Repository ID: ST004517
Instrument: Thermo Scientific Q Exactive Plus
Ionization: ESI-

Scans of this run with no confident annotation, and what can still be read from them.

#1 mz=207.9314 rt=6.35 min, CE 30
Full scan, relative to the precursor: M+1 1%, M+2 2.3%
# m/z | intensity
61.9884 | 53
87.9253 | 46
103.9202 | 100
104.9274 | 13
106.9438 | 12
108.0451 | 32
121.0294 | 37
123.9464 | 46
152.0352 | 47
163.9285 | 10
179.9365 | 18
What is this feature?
Reads as inorganic or metal-containing ion. Confidence 0.80.

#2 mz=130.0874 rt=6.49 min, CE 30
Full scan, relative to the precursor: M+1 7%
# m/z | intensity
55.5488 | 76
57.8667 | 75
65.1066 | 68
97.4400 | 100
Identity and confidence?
The ion is C6H12NO2-. A better scan would help confirm this. Much of the strong signal is not assigned to this ion.

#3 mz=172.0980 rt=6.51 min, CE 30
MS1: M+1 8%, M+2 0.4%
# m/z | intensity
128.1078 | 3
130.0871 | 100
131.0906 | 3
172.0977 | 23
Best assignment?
[M-H]- of C8H15NO3; a weak lead is N-acetyl-l-leucine, CC(=O)NC(CC(C)C)C(=O)O or something close to it. Likely class: Carboxylic acids and derivatives. Confidence 0.52.
Chance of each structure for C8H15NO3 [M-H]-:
- N-acetyl-l-leucine, CC(=O)NC(CC(C)C)C(=O)O: 0.52
- N-Acetyl-allo-isoleucine, CCC(C)C(NC(C)=O)C(=O)O: 0.19
- other: 0.29
Fragment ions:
- m/z 172.0977 C8H14NO3- precursor
- m/z 130.0871 C6H12NO2- (C2H2O lost)

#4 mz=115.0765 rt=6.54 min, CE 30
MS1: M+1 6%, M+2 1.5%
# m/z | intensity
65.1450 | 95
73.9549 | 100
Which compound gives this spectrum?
Best ion formula, uncertain: C6H11O2-. Possibly formed in the source. Much of the strong signal is not assigned to this ion.

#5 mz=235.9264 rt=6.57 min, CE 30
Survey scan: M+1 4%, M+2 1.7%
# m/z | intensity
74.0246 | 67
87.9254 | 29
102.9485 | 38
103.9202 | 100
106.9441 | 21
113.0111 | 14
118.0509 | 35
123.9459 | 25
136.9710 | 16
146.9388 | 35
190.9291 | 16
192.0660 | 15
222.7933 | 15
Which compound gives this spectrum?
Reads as inorganic or metal-containing ion. Confidence 0.80.

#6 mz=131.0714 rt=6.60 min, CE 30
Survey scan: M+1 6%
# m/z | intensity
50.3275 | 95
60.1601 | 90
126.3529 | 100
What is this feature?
The ion is C6H11O3-. A better scan would help confirm this. Much of the strong signal is not assigned to this ion.

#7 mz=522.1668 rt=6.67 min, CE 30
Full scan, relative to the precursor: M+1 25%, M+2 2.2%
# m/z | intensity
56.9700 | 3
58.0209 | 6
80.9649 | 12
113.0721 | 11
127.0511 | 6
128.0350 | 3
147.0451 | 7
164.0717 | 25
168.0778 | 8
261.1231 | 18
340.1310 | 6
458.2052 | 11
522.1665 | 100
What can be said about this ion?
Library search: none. Formula candidates: C28H26F2N3O3S-, score 0.58. Top candidate: [M-H]- of C28H27F2N3O3S. Under C28H26F2N3O3S-: main product ions: 458.2052 C28H26F2N3O-, 168.0778 C7H10N3O2-, 164.0717 C9H10NO2-, 147.0451 C9H7O2-, 127.0511 C5H7N2O2-, 113.0721 C5H9N2O-, 80.9649 HO3S-.

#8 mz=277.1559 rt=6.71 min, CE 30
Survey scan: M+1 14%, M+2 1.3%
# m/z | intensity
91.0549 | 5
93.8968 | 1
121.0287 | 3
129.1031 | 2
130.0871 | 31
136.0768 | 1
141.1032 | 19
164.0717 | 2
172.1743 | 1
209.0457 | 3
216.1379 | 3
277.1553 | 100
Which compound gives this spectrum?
[M-H]- of C15H22N2O3; a weak lead is H-Phe-Leu-OH, CC(C)CC(NC(=O)C(N)Cc1ccccc1)C(=O)O or something close to it. Likely class: Carboxylic acids and derivatives. Confidence 0.67.
Chance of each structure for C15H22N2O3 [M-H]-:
- H-Phe-Leu-OH, CC(C)CC(NC(=O)C(N)Cc1ccccc1)C(=O)O: 0.14
- Phenylalanylisoleucine, CCC(C)C(NC(=O)C(N)Cc1ccccc1)C(=O)O: 0.12
- other: 0.74
Fragment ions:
- m/z 277.1553 C15H21N2O3- precursor
- m/z 164.0717 C9H10NO2-
- m/z 141.1032 C7H13N2O-
- m/z 136.0768 C8H10NO-
- m/z 130.0871 C6H12NO2-
- m/z 129.1031 C6H13N2O-
- m/z 121.0287 C7H5O2-
- m/z 91.0549 C7H7-

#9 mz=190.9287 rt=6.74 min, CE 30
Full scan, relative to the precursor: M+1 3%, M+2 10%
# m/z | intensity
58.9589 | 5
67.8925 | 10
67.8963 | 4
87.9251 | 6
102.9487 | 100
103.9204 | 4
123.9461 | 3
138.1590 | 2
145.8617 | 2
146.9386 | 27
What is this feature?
Reads as inorganic or metal-containing ion. Confidence 0.80.

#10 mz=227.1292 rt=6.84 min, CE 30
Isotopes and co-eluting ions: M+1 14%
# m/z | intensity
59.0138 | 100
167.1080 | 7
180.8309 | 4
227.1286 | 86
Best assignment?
C12H19O4-; most likely C12H20O4 as [M-H]-. No structure assigned. Confidence 0.90.
Chance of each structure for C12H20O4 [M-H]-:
- [(2E,6S)-6-hydroperoxy-3,7-dimethylocta-2,7-dienyl] acetate, C=C(C)C(CCC(C)=CCOC(C)=O)OO: 0.06
- CC(=O)OC(C)(C)C1CCC(C)(O)C1C=O: 0.04
- C=C1CCC(C(C)(C)OC(C)=O)CC1OO: 0.04
- other: 0.86
Fragment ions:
- m/z 227.1286 C12H19O4- precursor
- m/z 167.1080 C10H15O2- (C2H4O2 lost)
- m/z 59.0138 C2H3O2-

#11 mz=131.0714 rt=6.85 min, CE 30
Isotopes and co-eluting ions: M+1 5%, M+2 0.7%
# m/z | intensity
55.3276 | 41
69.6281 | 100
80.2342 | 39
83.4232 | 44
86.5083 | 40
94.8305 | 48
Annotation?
The ion is C6H11O3-. A better scan would help confirm this. Much of the strong signal is not assigned to this ion.

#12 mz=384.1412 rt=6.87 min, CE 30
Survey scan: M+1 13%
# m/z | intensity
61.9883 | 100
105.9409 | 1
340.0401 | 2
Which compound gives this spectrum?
Best ion formula, uncertain: C16H22N3O8-. Confidence 0.58.

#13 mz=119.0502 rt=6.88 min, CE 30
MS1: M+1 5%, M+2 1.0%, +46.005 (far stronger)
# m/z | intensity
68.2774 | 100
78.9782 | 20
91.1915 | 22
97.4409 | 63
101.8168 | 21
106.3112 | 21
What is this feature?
Best ion formula, uncertain: C8H7O-. A better scan would help confirm this. Much of the strong signal is not assigned to this ion.

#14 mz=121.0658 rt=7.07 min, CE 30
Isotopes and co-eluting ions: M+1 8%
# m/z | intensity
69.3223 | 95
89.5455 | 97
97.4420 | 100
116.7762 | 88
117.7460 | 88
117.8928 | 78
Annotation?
The ion is C8H9O-. Possibly formed in the source. Much of the strong signal is not assigned to this ion.

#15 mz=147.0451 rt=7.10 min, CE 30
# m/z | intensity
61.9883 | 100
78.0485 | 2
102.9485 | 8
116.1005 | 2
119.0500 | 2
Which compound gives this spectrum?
Best ion formula, uncertain: C9H7O2-. A better scan would help confirm this. Much of the strong signal is not assigned to this ion. The spectrum may be mixed.

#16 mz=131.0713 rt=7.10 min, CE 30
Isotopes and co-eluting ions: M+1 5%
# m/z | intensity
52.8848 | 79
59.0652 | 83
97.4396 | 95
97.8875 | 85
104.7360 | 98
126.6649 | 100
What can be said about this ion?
The ion is C6H11O3-. A better scan would help confirm this. Much of the strong signal is not assigned to this ion.
